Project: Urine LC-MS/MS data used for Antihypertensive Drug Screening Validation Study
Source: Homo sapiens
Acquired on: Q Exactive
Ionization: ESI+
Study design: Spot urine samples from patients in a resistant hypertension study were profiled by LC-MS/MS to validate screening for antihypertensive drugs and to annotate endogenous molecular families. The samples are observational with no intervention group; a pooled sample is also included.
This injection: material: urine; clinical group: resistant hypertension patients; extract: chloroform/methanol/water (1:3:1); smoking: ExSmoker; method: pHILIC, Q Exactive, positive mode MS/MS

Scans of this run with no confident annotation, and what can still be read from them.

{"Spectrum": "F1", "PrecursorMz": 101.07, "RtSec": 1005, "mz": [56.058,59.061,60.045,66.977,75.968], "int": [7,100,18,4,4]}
By mass alone: 60.045 C2H6NO+, 59.061 C2H7N2+.

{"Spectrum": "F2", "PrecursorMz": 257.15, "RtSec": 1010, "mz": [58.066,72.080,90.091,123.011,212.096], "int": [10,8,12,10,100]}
By mass alone: 90.091 C4H12NO+, 72.080 C4H10N+.

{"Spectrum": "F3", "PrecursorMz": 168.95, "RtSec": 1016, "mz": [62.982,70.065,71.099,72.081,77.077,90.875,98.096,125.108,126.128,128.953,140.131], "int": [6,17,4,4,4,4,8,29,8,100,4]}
No confident match or formula.

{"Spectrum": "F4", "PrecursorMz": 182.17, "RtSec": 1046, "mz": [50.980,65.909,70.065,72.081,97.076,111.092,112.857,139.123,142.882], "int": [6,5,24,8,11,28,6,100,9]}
No confident match or formula.

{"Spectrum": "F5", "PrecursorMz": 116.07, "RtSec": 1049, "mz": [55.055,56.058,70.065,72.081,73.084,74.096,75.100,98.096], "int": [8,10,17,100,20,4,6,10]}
By mass alone: 72.081 C4H10N+, 70.065 C4H8N+, 55.055 C4H7+.

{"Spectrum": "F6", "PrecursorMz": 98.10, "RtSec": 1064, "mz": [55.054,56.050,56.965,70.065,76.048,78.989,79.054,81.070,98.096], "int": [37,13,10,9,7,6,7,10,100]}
No confident match or formula.

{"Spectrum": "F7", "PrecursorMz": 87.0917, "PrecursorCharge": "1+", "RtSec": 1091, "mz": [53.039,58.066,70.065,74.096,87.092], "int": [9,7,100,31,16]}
By mass alone: 70.065 C4H8N+, 58.066 C3H8N+.

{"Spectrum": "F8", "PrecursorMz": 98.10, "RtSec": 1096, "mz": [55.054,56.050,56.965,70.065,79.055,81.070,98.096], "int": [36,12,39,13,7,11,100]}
Unknown.

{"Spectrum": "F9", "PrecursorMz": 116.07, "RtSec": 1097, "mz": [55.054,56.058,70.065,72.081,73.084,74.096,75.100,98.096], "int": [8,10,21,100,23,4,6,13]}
By mass alone: 72.081 C4H10N+, 70.065 C4H8N+, 55.054 C4H7+.

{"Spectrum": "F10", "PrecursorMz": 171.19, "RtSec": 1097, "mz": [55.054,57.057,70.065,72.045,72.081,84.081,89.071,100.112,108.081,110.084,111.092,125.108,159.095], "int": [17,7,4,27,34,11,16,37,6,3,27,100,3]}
Not annotated.

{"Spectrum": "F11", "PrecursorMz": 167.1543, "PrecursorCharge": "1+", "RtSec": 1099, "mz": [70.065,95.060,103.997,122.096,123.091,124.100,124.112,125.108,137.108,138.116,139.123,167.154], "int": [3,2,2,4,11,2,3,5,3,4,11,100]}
By mass alone: 139.123 C8H15N2+, 124.112 C8H14N+, 123.091 C7H11N2+, 122.096 C8H12N+, 95.060 C5H7N2+, 70.065 C4H8N+.

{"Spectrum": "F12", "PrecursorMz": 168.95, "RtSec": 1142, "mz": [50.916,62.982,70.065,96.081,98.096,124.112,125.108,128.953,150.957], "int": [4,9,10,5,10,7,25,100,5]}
Unknown.

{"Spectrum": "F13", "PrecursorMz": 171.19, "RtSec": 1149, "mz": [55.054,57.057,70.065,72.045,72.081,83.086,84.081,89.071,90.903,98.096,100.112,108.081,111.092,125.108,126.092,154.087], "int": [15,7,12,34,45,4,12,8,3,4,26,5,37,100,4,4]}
Unknown.

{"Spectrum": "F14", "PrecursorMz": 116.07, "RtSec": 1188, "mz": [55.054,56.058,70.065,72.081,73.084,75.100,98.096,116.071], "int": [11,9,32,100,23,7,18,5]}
By mass alone: 72.081 C4H10N+, 70.065 C4H8N+, 55.054 C4H7+.

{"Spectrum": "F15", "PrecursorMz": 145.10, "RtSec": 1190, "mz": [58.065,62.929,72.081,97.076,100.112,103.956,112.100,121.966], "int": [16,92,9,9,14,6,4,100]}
No confident match or formula.

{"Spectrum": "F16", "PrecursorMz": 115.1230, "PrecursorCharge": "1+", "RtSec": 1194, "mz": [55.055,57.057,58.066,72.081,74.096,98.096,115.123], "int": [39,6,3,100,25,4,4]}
By mass alone: 74.096 C4H12N+, 72.081 C4H10N+.

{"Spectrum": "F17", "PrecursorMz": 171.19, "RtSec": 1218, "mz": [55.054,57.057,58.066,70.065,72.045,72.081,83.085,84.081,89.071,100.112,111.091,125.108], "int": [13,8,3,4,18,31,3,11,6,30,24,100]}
No annotation.

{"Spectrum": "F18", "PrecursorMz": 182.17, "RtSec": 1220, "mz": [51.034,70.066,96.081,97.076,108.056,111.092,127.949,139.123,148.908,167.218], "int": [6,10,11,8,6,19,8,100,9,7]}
No annotation.

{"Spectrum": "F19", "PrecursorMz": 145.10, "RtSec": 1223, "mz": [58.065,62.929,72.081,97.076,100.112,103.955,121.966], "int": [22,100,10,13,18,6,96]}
Unassigned.

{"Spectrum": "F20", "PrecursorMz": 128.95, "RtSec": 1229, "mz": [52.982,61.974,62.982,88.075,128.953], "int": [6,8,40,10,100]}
Likely inorganic or metal-containing ion. Estimated probability 0.65.

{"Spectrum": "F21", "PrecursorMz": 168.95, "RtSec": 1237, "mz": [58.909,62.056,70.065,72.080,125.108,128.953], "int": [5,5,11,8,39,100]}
Unassigned.

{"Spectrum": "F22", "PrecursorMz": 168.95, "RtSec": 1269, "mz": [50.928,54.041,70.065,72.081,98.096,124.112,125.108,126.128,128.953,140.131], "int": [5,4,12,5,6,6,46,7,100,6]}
Unknown.
